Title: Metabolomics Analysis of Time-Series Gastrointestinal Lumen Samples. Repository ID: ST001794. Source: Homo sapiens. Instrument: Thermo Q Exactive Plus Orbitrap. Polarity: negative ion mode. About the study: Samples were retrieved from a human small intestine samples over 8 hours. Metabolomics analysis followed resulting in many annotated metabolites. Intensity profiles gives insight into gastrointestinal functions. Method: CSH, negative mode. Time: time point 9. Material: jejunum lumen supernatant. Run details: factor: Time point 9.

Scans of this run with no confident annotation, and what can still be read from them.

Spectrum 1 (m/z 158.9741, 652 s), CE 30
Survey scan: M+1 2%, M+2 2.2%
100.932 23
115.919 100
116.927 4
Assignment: Likely inorganic or metal-containing ion. Confidence 0.80.

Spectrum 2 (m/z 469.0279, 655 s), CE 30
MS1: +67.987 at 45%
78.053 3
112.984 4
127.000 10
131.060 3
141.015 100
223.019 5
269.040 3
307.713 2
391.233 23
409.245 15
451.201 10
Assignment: Probably not a sample metabolite as such: salt cluster ion, C12H18O12Na5-. Confidence 0.56.

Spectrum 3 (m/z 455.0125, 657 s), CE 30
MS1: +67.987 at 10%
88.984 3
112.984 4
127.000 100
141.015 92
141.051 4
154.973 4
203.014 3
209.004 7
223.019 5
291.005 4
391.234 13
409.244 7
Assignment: Probably not a sample metabolite as such: magnesium adduct ion, MgC16H15O12S-. Confidence 0.65.

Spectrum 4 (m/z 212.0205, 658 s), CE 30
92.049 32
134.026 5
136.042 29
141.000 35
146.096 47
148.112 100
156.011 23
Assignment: No formula scored well. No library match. The spectrum may be mixed.

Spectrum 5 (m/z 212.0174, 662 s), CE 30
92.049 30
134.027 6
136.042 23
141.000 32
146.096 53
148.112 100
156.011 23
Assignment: No formula scored well. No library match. The spectrum may be mixed.

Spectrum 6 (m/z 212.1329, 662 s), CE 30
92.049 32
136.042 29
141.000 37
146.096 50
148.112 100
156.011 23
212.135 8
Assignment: No formula scored well. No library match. The spectrum may be mixed.

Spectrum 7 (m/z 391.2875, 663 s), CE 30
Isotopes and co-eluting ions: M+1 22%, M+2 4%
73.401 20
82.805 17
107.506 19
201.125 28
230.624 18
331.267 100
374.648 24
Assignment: Ion formula probably C21H43O4S-. This scan alone may not settle the call.

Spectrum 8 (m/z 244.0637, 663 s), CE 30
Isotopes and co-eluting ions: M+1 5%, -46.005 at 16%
102.944 2
105.008 2
121.105 2
166.032 3
184.042 100 C8H10NO2S- (C2H4O2 lost)
203.066 3
Assignment: Ion formula probably C10H14NO4S-. This scan alone may not settle the call. Confidence 0.85.

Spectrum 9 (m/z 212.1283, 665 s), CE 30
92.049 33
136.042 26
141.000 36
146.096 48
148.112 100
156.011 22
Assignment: Losses from the precursor: CH2O2 + H2O to 148.112. No formula scored well. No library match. The spectrum may be mixed.

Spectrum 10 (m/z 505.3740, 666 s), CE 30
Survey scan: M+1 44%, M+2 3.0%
100.978 4
142.110 4
176.986 6
200.888 7
246.094 4
276.162 4
331.267 14
445.353 100 C25H49O6- (C2H4O2 lost)
460.061 4
Assignment: Ion formula probably C27H53O8-. This scan alone may not settle the call. Confidence 0.89.

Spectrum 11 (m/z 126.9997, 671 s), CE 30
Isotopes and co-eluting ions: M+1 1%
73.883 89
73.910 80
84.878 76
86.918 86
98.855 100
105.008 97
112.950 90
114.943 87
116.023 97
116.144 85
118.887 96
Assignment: Likely inorganic or metal-containing ion. Confidence 0.65.

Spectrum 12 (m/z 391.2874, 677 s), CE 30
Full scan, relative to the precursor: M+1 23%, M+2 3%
80.141 15
87.622 16
95.703 17
201.133 19
331.266 100 C19H39O2S- (C2H4O2 lost)
Assignment: Ion formula probably C21H43O4S-. This scan alone may not settle the call. Confidence 0.77.

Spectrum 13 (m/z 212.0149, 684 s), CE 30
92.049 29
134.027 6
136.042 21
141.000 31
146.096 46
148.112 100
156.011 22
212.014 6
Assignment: No formula scored well. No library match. The spectrum may be mixed.

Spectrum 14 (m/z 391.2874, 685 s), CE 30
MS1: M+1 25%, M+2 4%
123.083 16
197.236 33
252.770 18
304.200 19
331.267 100 C19H39O2S- (C2H4O2 lost)
Assignment: Ion formula probably C21H43O4S-. This scan alone may not settle the call. Confidence 0.77.

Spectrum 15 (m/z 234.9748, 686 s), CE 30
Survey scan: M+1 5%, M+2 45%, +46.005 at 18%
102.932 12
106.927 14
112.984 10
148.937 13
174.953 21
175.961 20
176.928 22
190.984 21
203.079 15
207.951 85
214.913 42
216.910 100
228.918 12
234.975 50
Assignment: Likely inorganic or metal-containing ion. Confidence 0.80.

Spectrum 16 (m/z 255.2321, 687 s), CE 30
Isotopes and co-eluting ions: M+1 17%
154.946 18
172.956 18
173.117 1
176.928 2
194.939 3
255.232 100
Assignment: Ion formula probably C16H31O2-.
